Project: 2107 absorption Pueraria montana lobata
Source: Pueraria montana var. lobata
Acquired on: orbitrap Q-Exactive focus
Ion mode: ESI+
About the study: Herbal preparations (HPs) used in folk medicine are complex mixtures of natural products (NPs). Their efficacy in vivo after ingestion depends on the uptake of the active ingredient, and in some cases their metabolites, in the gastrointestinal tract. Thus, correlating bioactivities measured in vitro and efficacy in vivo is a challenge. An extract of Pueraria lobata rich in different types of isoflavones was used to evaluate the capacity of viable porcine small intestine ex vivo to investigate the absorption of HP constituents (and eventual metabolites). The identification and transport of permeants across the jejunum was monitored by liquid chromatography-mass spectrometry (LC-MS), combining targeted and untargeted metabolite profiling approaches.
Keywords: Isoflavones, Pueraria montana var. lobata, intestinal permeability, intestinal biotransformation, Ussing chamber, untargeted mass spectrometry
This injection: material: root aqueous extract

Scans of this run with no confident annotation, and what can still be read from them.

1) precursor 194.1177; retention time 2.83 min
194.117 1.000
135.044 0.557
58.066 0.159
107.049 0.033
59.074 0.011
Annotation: [M]+ of C11H16NO2; best candidate, uncertain: (4-carboxyphenyl)methyl-trimethylazanium, C[N+](C)(C)Cc1ccc(C(=O)O)cc1. (p = 0.58).
Peak formulas, by exact mass: 194.117 = precursor; 135.044 = C8H7O2+ (loss of C3H9N); 107.049 = C7H7O+ (loss of C4H9NO); 58.066 = C3H8N+
Chance of each structure for C11H16NO2 [M]+: (4-carboxyphenyl)methyl-trimethylazanium, C[N+](C)(C)Cc1ccc(C(=O)O)cc1, p=58%; (3-carboxyphenyl)methyl-trimethylazanium, C[N+](C)(C)Cc1cccc(C(=O)O)c1, p=6%; something else, p=36%

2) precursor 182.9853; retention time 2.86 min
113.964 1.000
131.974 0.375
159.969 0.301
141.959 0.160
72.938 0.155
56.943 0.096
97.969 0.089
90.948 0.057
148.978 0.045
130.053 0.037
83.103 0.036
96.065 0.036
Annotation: Likely inorganic or metal-containing ion. (p = 0.80)

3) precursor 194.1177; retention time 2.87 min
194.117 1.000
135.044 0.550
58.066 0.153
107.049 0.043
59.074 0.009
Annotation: [M]+ of C11H16NO2; best candidate, uncertain: (4-carboxyphenyl)methyl-trimethylazanium, C[N+](C)(C)Cc1ccc(C(=O)O)cc1. (p = 0.58).
Peak formulas, by exact mass: 194.117 = precursor; 135.044 = C8H7O2+ (loss of C3H9N); 107.049 = C7H7O+ (loss of C4H9NO); 58.066 = C3H8N+
Chance of each structure for C11H16NO2 [M]+: (4-carboxyphenyl)methyl-trimethylazanium, C[N+](C)(C)Cc1ccc(C(=O)O)cc1, p=58%; (3-carboxyphenyl)methyl-trimethylazanium, C[N+](C)(C)Cc1cccc(C(=O)O)c1, p=6%; something else, p=36%

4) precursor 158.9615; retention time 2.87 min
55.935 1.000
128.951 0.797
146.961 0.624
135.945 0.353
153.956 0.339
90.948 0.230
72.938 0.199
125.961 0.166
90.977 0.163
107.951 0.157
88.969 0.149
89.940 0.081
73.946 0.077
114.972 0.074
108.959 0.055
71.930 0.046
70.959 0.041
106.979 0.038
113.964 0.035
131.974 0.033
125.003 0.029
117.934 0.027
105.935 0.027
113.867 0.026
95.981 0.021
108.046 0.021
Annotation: Likely inorganic or metal-containing ion. (p = 0.80)

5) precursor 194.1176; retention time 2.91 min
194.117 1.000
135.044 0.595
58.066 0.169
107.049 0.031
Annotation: [M]+ of C11H16NO2; best candidate, uncertain: (4-carboxyphenyl)methyl-trimethylazanium, C[N+](C)(C)Cc1ccc(C(=O)O)cc1. (p = 0.58).
Peak formulas, by exact mass: 194.117 = precursor; 135.044 = C8H7O2+ (loss of C3H9N); 107.049 = C7H7O+ (loss of C4H9NO); 58.066 = C3H8N+
Chance of each structure for C11H16NO2 [M]+: (4-carboxyphenyl)methyl-trimethylazanium, C[N+](C)(C)Cc1ccc(C(=O)O)cc1, p=58%; (3-carboxyphenyl)methyl-trimethylazanium, C[N+](C)(C)Cc1cccc(C(=O)O)c1, p=6%; something else, p=36%

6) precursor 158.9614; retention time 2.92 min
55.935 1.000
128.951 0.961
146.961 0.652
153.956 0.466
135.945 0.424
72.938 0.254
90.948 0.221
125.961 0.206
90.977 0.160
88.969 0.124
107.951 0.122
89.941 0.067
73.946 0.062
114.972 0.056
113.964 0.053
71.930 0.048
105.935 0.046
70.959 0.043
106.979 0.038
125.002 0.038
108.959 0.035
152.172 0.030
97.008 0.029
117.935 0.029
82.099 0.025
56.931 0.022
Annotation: Likely inorganic or metal-containing ion. (p = 0.80)

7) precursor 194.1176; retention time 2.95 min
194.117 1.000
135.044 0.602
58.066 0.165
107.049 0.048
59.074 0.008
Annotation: [M]+ of C11H16NO2; best candidate, uncertain: (4-carboxyphenyl)methyl-trimethylazanium, C[N+](C)(C)Cc1ccc(C(=O)O)cc1. (p = 0.58).
Peak formulas, by exact mass: 194.117 = precursor; 135.044 = C8H7O2+ (loss of C3H9N); 107.049 = C7H7O+ (loss of C4H9NO); 58.066 = C3H8N+
Chance of each structure for C11H16NO2 [M]+: (4-carboxyphenyl)methyl-trimethylazanium, C[N+](C)(C)Cc1ccc(C(=O)O)cc1, p=58%; (3-carboxyphenyl)methyl-trimethylazanium, C[N+](C)(C)Cc1cccc(C(=O)O)c1, p=6%; something else, p=36%

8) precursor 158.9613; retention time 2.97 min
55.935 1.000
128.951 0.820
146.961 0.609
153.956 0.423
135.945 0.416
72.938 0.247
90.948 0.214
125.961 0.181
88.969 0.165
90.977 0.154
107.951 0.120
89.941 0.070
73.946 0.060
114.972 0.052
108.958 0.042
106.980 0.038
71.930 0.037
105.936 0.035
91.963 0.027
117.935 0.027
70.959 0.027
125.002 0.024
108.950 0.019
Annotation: Likely inorganic or metal-containing ion. (p = 0.80)

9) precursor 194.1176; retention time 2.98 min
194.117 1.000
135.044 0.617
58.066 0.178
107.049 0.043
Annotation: [M]+ of C11H16NO2; best candidate, uncertain: (4-carboxyphenyl)methyl-trimethylazanium, C[N+](C)(C)Cc1ccc(C(=O)O)cc1. (p = 0.58).
Peak formulas, by exact mass: 194.117 = precursor; 135.044 = C8H7O2+ (loss of C3H9N); 107.049 = C7H7O+ (loss of C4H9NO); 58.066 = C3H8N+
Chance of each structure for C11H16NO2 [M]+: (4-carboxyphenyl)methyl-trimethylazanium, C[N+](C)(C)Cc1ccc(C(=O)O)cc1, p=58%; (3-carboxyphenyl)methyl-trimethylazanium, C[N+](C)(C)Cc1cccc(C(=O)O)c1, p=6%; something else, p=36%

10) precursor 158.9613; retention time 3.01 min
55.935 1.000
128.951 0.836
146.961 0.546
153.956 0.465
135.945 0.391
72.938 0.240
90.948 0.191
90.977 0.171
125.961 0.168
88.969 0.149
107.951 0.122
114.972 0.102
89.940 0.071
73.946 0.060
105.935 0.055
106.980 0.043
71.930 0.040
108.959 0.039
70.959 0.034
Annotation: Likely inorganic or metal-containing ion. (p = 0.80)

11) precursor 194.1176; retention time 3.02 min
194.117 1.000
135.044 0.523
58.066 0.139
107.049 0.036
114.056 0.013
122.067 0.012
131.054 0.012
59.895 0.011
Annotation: [M]+ of C11H16NO2; best candidate, uncertain: (4-carboxyphenyl)methyl-trimethylazanium, C[N+](C)(C)Cc1ccc(C(=O)O)cc1. (p = 0.58).
Peak formulas, by exact mass: 194.117 = precursor; 135.044 = C8H7O2+ (loss of C3H9N); 107.049 = C7H7O+ (loss of C4H9NO); 58.066 = C3H8N+
Chance of each structure for C11H16NO2 [M]+: (4-carboxyphenyl)methyl-trimethylazanium, C[N+](C)(C)Cc1ccc(C(=O)O)cc1, p=58%; (3-carboxyphenyl)methyl-trimethylazanium, C[N+](C)(C)Cc1cccc(C(=O)O)c1, p=6%; something else, p=36%

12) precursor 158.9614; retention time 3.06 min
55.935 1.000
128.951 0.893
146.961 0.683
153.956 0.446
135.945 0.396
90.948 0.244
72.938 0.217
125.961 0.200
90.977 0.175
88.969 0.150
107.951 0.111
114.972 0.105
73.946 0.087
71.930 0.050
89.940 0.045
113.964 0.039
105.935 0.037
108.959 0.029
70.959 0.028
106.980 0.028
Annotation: Likely inorganic or metal-containing ion. (p = 0.80)

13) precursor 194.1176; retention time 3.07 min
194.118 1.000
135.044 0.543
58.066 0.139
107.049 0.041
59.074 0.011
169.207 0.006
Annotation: [M]+ of C11H16NO2; best candidate, uncertain: (4-carboxyphenyl)methyl-trimethylazanium, C[N+](C)(C)Cc1ccc(C(=O)O)cc1. (p = 0.58).
Peak formulas, by exact mass: 194.118 = precursor; 135.044 = C8H7O2+ (loss of C3H9N); 107.049 = C7H7O+ (loss of C4H9NO); 58.066 = C3H8N+
Chance of each structure for C11H16NO2 [M]+: (4-carboxyphenyl)methyl-trimethylazanium, C[N+](C)(C)Cc1ccc(C(=O)O)cc1, p=58%; (3-carboxyphenyl)methyl-trimethylazanium, C[N+](C)(C)Cc1cccc(C(=O)O)c1, p=6%; something else, p=36%

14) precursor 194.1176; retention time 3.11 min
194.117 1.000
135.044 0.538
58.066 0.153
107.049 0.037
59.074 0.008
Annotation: [M]+ of C11H16NO2; best candidate, uncertain: (4-carboxyphenyl)methyl-trimethylazanium, C[N+](C)(C)Cc1ccc(C(=O)O)cc1. (p = 0.58).
Peak formulas, by exact mass: 194.117 = precursor; 135.044 = C8H7O2+ (loss of C3H9N); 107.049 = C7H7O+ (loss of C4H9NO); 58.066 = C3H8N+
Chance of each structure for C11H16NO2 [M]+: (4-carboxyphenyl)methyl-trimethylazanium, C[N+](C)(C)Cc1ccc(C(=O)O)cc1, p=58%; (3-carboxyphenyl)methyl-trimethylazanium, C[N+](C)(C)Cc1cccc(C(=O)O)c1, p=6%; something else, p=36%

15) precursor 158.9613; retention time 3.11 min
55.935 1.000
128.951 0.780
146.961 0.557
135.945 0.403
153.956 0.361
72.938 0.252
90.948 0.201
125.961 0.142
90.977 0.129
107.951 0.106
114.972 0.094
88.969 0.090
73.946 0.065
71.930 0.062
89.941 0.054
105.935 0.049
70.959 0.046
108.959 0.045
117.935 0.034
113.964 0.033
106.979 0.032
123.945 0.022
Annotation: Likely inorganic or metal-containing ion. (p = 0.80)

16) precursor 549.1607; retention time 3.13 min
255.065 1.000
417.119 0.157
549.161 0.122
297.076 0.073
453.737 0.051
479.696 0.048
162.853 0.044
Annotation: Tentative composition C26H29O13+. (p = 0.65).
Peak formulas, by exact mass: 549.161 = precursor; 417.119 = C21H21O9+; 297.076 = C17H13O5+; 255.065 = C15H11O4+
Chance of each structure for C26H28O13 [M+H]+: Ambonin, O=c1c(-c2ccc(O)cc2)coc2cc(OC3OC(COC4OCC(O)(CO)C4O)C(O)C(O)C3O)ccc12, p=22%; O=c1c(-c2ccc(OC3OCC(O)(CO)C3O)cc2)coc2cc(OC3OC(CO)C(O)C(O)C3O)ccc12, p=4%; O=c1cc(-c2ccc(O)cc2)oc2cc(OC3OC(CO)C(O)C(O)C3OC3OCC(O)(CO)C3O)ccc12, p=3%; something else, p=71%

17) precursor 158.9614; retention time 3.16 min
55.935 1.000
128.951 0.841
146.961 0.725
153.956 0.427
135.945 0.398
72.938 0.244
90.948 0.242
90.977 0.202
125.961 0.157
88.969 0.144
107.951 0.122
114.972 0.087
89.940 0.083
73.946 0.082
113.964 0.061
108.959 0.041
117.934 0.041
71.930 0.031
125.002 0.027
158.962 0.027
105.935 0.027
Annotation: Likely inorganic or metal-containing ion. (p = 0.80)

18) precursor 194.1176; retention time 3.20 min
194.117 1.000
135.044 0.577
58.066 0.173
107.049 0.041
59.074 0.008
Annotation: [M]+ of C11H16NO2; best candidate, uncertain: (4-carboxyphenyl)methyl-trimethylazanium, C[N+](C)(C)Cc1ccc(C(=O)O)cc1. (p = 0.58).
Peak formulas, by exact mass: 194.117 = precursor; 135.044 = C8H7O2+ (loss of C3H9N); 107.049 = C7H7O+ (loss of C4H9NO); 58.066 = C3H8N+
Chance of each structure for C11H16NO2 [M]+: (4-carboxyphenyl)methyl-trimethylazanium, C[N+](C)(C)Cc1ccc(C(=O)O)cc1, p=58%; (3-carboxyphenyl)methyl-trimethylazanium, C[N+](C)(C)Cc1cccc(C(=O)O)c1, p=6%; something else, p=36%

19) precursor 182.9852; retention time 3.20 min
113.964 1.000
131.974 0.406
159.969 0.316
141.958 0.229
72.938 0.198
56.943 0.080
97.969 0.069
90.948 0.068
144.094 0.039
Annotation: Likely inorganic or metal-containing ion. (p = 0.80)
